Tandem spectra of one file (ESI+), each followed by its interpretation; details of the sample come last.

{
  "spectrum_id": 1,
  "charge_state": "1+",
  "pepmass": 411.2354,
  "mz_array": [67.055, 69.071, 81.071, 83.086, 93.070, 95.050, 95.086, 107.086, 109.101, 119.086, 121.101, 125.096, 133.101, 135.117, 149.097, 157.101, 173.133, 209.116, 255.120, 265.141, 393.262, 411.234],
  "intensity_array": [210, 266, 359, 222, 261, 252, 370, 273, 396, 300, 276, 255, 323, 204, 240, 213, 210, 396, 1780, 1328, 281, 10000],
  "annotation": ["C5H7+", "C5H9+", "C6H9+", "C6H11+", "C7H9+", "C6H7O+", "C7H11+", "C8H11+", "C8H13+", "C9H11+", "C9H13+", "C8H13O+", "C10H13+", "C10H15+", "C10H13O+", "C12H13+", "C13H17+", "C10H18NaO3+", "", "C13H22NaO4+", "", "C20H36NaO7+ (precursor)"]
}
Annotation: Best ion formula, uncertain: C20H36NaO7+. This ion alone may not settle the call. Observed at 10.3 min.

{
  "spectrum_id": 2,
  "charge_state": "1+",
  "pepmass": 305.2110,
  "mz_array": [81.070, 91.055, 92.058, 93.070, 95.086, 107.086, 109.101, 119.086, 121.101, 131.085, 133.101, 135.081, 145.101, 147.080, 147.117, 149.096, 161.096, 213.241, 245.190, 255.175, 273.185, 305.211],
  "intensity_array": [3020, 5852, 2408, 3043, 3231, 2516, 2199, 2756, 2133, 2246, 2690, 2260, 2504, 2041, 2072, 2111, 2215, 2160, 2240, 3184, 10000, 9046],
  "annotation": ["C6H9+", "C7H7+", "", "C7H9+", "C7H11+", "C8H11+", "C8H13+", "C9H11+", "C9H13+", "C10H11+", "C10H13+", "C9H11O+", "C11H13+", "C10H11O+", "C11H15+", "C10H13O+", "C11H13O+", "", "C17H25O+", "C18H23O+", "", "C19H29O3+ (precursor)"]
}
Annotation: Ion formula C19H29O3+; adduct and structure open. Observed at 10.3 min.

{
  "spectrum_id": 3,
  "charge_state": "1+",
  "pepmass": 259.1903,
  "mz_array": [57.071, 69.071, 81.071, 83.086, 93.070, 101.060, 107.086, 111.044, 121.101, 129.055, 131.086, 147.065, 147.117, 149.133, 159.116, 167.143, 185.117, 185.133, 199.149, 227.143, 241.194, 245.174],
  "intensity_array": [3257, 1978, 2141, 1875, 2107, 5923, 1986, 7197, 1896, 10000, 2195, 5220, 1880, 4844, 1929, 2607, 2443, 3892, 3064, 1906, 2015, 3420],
  "annotation": ["C4H9+", "C5H9+", "C6H9+", "C6H11+", "C7H9+", "C5H9O2+", "C8H11+", "C6H7O2+", "C9H13+", "C6H9O3+", "C10H11+", "C6H11O4+", "C11H15+", "C11H17+", "C12H15+", "C11H19O+", "C10H17O3+", "", "", "", "", "C13H25O4+"]
}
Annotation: Tentatively 1-O-butyl 6-O-(2-methylpropyl) hexanedioate, CCCCOC(=O)CCCCC(=O)OCC(C)C or a related isomer (C14H26O4, [M+H]+). Observed at 10.5 min.
Ranked candidates for C14H26O4 [M+H]+: dibutyladipate, CCCCOC(=O)CCCCC(=O)OCCCC 0.30; Diisobutyl adipate, CC(C)COC(=O)CCCCC(=O)OCC(C)C 0.13; 1-O-butyl 6-O-(2-methylpropyl) hexanedioate, CCCCOC(=O)CCCCC(=O)OCC(C)C 0.03; not listed 0.54

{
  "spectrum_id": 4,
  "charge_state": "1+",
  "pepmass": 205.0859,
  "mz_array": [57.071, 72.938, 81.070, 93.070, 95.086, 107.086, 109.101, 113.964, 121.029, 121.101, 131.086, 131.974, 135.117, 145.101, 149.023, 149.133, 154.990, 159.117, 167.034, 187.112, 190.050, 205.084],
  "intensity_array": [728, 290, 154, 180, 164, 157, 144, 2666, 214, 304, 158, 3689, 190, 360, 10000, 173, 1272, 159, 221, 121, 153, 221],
  "annotation": ["C4H9+ (*CCCC)", "", "", "", "", "", "", "", "", "", "", "", "", "", "C8H5O3+ (*C(=O)c1ccccc1C(=O)O)", "", "", "", "", "", "", "C12H13O3+ (precursor)"]
}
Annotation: Likely Monobutyl phthalate, CCCCOC(=O)c1ccccc1C(=O)O (C12H14O4, [M+H-H2O]+). Class: Benzene and substituted derivatives. Observed at 10.6 min.
Ranked candidates for C12H14O4 [M+H-H2O]+: Monobutyl phthalate, CCCCOC(=O)c1ccccc1C(=O)O 0.74; not listed 0.26

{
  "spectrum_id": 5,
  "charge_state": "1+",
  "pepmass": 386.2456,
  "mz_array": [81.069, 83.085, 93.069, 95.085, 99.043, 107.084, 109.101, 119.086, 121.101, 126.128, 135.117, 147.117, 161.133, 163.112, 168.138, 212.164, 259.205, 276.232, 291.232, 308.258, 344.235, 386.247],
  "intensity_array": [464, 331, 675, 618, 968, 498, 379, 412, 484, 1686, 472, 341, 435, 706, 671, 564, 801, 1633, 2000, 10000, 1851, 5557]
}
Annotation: By mass alone: 168.138 C10H18NO+, 163.112 C11H15O+, 126.128 C8H16N+. Candidate ion formulas, none certain: C20H37NO4P+ (65% of fragment height). Observed at 10.6 min.

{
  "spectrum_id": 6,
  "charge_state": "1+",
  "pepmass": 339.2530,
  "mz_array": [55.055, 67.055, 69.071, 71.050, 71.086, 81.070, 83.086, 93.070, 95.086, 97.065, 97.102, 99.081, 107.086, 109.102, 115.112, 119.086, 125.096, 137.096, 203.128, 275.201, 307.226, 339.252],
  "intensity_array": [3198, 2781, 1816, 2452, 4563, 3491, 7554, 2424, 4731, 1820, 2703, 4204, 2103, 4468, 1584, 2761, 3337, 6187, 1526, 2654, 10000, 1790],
  "annotation": ["C4H7+", "C5H7+", "C5H9+", "C4H7O+", "C5H11+", "C6H9+", "C6H11+", "C7H9+", "C7H11+", "C6H9O+", "C7H13+", "C6H11O+", "C8H11+", "C8H13+", "C7H15O+", "C9H11+", "C8H13O+", "C9H13O+", "C10H19O4+", "C18H27O2+", "", "C20H35O4+ (precursor)"]
}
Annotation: Ion formula C20H35O4+; adduct and structure open. Observed at 10.7 min.

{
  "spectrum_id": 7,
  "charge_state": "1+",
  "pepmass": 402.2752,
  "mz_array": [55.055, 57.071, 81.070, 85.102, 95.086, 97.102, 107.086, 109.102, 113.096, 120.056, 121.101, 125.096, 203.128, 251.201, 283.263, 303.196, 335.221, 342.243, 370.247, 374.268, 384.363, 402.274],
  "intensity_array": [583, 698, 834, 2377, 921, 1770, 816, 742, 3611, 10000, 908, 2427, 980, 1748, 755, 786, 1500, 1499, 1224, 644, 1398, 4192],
  "annotation": ["C4H7+", "C4H9+", "C6H9+", "C6H13+", "C7H11+", "C7H13+", "C8H11+", "C8H13+", "C7H13O+", "C6H6N3+", "C9H13+", "C8H13O+", "", "C16H27O2+", "", "C19H27O3+", "C18H29N3O3+•", "C22H32NO2+", "", "", "", "C23H36N3O3+ (precursor)"]
}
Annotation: C23H36N3O3+; most likely C23H35N3O3 as [M+H]+. No structure assigned. Observed at 10.7 min.

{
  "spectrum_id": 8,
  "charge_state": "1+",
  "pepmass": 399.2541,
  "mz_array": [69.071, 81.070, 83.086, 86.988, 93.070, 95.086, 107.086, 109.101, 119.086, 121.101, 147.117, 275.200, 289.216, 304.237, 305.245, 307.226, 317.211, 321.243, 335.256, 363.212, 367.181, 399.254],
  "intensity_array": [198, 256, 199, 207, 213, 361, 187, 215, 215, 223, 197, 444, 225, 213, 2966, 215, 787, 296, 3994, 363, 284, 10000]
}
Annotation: By mass alone: 121.101 C9H13+, 119.086 C9H11+, 109.101 C8H13+, 95.086 C7H11+, 93.070 C7H9+, 81.070 C6H9+. Observed at 10.7 min.

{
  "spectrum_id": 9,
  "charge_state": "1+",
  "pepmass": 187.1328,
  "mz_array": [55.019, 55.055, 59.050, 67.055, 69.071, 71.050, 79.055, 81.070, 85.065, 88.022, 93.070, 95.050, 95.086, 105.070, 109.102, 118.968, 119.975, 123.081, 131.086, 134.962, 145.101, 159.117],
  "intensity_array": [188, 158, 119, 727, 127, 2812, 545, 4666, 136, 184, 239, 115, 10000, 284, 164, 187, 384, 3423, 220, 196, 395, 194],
  "annotation": ["", "", "", "C5H7+", "", "C4H7O+", "C6H7+", "C6H9+", "", "", "", "", "C7H11+", "", "", "", "", "C8H11O+", "", "", "", ""]
}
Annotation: C10H19O3+; most likely C10H18O3 as [M+H]+. No structure assigned. Observed at 10.8 min.

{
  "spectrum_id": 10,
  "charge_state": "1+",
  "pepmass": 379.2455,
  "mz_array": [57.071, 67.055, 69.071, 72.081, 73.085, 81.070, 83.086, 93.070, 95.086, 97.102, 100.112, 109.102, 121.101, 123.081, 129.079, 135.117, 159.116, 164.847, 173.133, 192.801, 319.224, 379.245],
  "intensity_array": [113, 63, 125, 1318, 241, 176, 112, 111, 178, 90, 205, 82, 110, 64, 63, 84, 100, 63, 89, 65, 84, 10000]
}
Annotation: Ion formula C20H36NaO5+; adduct and structure open. This ion alone may not settle the call. Observed at 10.9 min.

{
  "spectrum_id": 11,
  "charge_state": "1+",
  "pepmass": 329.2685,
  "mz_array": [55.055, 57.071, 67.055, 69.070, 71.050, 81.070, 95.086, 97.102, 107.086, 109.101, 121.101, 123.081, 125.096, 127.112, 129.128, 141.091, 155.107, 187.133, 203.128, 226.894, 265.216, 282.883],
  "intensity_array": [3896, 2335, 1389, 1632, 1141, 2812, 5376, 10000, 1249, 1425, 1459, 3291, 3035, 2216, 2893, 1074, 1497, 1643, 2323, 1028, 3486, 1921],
  "annotation": ["C4H7+", "C4H9+", "C5H7+", "C5H9+", "C4H7O+", "C6H9+", "C7H11+", "C7H13+", "C8H11+", "C8H13+", "C9H13+", "C8H11O+", "C8H13O+", "C8H15O+", "C8H17O+", "C8H13O2+", "C9H15O2+", "C10H19O3+", "C10H19O4+", "", "C17H29O2+", ""]
}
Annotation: C19H37O4+; most likely C19H36O4 as [M+H]+. No structure assigned. Observed at 11.1 min.

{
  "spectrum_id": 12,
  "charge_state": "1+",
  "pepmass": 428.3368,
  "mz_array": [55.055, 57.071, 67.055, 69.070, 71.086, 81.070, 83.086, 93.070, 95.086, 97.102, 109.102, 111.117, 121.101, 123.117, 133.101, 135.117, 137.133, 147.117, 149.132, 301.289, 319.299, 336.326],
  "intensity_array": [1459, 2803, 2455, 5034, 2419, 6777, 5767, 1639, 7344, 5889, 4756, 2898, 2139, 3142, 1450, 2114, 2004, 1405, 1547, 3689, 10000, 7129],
  "annotation": ["C4H7+", "C4H9+", "C5H7+", "C5H9+", "C5H11+", "C6H9+", "C6H11+", "C7H9+", "C7H11+", "C7H13+", "C8H13+", "C8H15+", "C9H13+", "C9H15+", "C10H13+", "C10H15+", "C10H17+", "C11H15+", "C11H17+", "", "", ""]
}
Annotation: Ion formula C24H46NO5+; adduct and structure open. Observed at 11.2 min.

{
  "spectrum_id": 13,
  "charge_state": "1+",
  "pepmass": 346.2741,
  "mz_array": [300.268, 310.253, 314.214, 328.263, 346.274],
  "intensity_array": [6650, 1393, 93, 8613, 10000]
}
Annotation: Ion formula C22H36NO2+; adduct and structure open. Observed at 11.2 min.

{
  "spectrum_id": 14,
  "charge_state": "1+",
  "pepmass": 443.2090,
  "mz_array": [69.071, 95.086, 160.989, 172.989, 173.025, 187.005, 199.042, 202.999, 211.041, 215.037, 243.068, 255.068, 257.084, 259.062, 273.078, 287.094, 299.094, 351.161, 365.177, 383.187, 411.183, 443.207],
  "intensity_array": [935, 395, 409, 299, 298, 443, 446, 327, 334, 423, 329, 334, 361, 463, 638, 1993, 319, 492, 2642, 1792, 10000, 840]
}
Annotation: Mass differences fit CH4O to 411.183. By mass alone: 69.071 C5H9+. Observed at 11.4 min.

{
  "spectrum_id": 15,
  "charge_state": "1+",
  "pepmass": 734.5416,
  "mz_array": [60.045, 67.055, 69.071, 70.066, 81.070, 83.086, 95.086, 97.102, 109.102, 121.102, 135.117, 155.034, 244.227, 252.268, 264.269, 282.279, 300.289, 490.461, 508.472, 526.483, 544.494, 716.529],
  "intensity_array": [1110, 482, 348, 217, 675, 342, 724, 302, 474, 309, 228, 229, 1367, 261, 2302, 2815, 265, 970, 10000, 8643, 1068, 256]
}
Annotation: By mass alone: 95.086 C7H11+, 81.070 C6H9+. Observed at 11.4 min.

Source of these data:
Source given for the study: environmental samples
Preparation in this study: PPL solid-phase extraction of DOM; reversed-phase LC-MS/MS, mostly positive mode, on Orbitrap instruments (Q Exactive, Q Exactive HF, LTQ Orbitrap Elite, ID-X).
Sample metadata: material: algae extract 45% in marine DOM; extract: PPL solid-phase extraction; method: laboratory 7
Dataset: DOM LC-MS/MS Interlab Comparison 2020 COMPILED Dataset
